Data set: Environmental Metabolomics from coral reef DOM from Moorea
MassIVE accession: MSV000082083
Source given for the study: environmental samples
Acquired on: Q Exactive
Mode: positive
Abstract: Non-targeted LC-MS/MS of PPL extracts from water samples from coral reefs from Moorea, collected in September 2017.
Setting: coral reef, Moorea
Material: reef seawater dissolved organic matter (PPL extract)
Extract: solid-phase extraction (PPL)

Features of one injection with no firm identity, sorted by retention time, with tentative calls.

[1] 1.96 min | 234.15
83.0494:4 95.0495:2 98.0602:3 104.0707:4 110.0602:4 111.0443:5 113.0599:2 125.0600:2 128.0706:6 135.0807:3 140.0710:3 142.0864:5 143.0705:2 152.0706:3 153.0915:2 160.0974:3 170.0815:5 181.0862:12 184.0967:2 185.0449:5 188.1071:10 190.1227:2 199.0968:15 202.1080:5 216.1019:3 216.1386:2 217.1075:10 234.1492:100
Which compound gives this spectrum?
Fragments with one fitting formula: 153.0915 C9H13O2+, 152.0706 C8H10NO2+, 142.0864 C7H12NO2+, 140.0710 C7H10NO2+, 135.0807 C9H11O+, 128.0706 C6H10NO2+, 125.0600 C7H9O2+, 113.0599 C6H9O2+, 111.0443 C6H7O2+, 110.0602 C6H8NO+, 104.0707 C4H10NO2+, 98.0602 C5H8NO+, 95.0495 C6H7O+, 83.0494 C5H7O+.

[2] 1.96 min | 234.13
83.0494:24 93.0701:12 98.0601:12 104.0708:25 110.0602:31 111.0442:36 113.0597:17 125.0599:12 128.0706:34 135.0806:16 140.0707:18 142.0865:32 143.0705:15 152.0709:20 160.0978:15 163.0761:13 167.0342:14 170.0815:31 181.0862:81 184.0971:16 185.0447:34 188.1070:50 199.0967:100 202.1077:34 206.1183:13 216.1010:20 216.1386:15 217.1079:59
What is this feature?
Best ion formula, uncertain: C14H18NO2+. The selected precursor is its M+2 isotope peak.

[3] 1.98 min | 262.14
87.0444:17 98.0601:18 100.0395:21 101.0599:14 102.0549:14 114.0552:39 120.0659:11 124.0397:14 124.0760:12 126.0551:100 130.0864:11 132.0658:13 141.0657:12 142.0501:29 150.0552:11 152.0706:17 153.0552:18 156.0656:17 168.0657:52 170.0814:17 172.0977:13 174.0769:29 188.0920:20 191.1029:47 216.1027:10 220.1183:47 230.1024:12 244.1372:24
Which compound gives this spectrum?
Fragments with one fitting formula: 170.0814 C8H12NO3+, 168.0657 C8H10NO3+, 156.0656 C7H10NO3+, 153.0552 C8H9O3+, 152.0706 C8H10NO2+, 142.0501 C6H8NO3+, 141.0657 C6H9N2O2+, 132.0658 C5H10NO3+, 130.0864 C6H12NO2+, 126.0551 C6H8NO2+, 124.0760 C7H10NO+, 124.0397 C6H6NO2+, 120.0659 C4H10NO3+, 114.0552 C5H8NO2+, 102.0549 C4H8NO2+, 101.0599 C5H9O2+, 100.0395 C4H6NO2+, 98.0601 C5H8NO+, 87.0444 C4H7O2+.

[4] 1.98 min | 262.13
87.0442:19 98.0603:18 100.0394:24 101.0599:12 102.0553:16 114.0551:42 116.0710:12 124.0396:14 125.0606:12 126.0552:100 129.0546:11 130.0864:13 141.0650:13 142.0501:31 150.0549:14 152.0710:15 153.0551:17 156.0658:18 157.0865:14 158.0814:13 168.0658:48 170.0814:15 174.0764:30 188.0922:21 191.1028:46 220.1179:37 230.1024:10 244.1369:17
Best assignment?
Fragments with one fitting formula: 174.0764 C7H12NO4+, 170.0814 C8H12NO3+, 158.0814 C7H12NO3+, 157.0865 C8H13O3+, 156.0658 C7H10NO3+, 142.0501 C6H8NO3+, 130.0864 C6H12NO2+, 129.0546 C6H9O3+, 126.0552 C6H8NO2+, 116.0710 C5H10NO2+, 114.0551 C5H8NO2+, 102.0553 C4H8NO2+, 101.0599 C5H9O2+, 100.0394 C4H6NO2+, 98.0603 C5H8NO+, 87.0442 C4H7O2+.

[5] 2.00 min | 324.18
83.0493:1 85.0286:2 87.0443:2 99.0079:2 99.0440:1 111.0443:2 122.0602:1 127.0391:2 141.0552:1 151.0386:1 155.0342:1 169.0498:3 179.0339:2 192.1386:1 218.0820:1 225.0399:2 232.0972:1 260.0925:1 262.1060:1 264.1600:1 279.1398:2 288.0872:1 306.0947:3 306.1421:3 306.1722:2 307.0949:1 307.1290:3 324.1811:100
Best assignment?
Fragments with one fitting formula: 169.0498 C8H9O4+, 155.0342 C7H7O4+, 141.0552 C7H9O3+, 127.0391 C6H7O3+, 122.0602 C7H8NO+, 111.0443 C6H7O2+, 99.0440 C5H7O2+, 99.0079 C4H3O3+, 87.0443 C4H7O2+, 85.0286 C4H5O2+, 83.0493 C5H7O+.

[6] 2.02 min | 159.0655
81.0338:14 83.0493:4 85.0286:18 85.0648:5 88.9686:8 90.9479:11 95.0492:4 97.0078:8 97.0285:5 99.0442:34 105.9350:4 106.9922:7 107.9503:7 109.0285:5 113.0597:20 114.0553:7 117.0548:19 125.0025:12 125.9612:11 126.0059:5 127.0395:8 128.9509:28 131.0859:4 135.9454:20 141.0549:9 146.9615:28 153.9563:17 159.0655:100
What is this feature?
Fragments with one fitting formula: 141.0549 C7H9O3+, 127.0395 C6H7O3+, 117.0548 C5H9O3+, 114.0553 C5H8NO2+, 113.0597 C6H9O2+, 99.0442 C5H7O2+, 97.0285 C5H5O2+, 95.0492 C6H7O+, 85.0648 C5H9O+, 85.0286 C4H5O2+, 83.0493 C5H7O+, 81.0338 C5H5O+.

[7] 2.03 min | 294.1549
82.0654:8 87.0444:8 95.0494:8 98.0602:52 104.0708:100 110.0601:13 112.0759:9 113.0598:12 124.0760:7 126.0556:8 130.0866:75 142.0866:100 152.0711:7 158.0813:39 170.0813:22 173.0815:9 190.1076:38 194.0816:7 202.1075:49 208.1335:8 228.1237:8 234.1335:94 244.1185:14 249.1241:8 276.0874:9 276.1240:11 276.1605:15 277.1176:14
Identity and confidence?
Fragments with one fitting formula: 173.0815 C8H13O4+, 158.0813 C7H12NO3+, 142.0866 C7H12NO2+, 130.0866 C6H12NO2+, 113.0598 C6H9O2+, 112.0759 C6H10NO+, 104.0708 C4H10NO2+, 98.0602 C5H8NO+, 87.0444 C4H7O2+, 82.0654 C5H8N+.

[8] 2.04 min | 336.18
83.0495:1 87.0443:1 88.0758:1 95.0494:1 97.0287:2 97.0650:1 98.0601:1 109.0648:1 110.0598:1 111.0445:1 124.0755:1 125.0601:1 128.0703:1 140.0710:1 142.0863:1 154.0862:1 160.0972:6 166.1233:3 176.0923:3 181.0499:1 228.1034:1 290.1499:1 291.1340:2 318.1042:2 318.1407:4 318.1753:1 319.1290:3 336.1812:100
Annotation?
Fragments with one fitting formula: 166.1233 C10H16NO+, 160.0972 C7H14NO3+, 154.0862 C8H12NO2+, 142.0863 C7H12NO2+, 140.0710 C7H10NO2+, 125.0601 C7H9O2+, 124.0755 C7H10NO+, 111.0445 C6H7O2+, 110.0598 C6H8NO+, 109.0648 C7H9O+, 98.0601 C5H8NO+, 97.0650 C6H9O+, 97.0287 C5H5O2+, 95.0494 C6H7O+, 88.0758 C4H10NO+, 87.0443 C4H7O2+, 83.0495 C5H7O+.
